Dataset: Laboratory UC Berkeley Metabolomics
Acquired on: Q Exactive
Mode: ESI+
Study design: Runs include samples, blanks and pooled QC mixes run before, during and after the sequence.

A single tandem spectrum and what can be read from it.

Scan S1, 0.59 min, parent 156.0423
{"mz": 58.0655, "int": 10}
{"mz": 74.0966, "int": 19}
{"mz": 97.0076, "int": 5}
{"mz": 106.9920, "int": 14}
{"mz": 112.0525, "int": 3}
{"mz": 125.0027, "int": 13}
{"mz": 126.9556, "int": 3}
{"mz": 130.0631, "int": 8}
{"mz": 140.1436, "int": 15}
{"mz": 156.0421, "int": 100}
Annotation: Best ion formula, uncertain: C5H11KNO2+. The call may need more than this one scan.
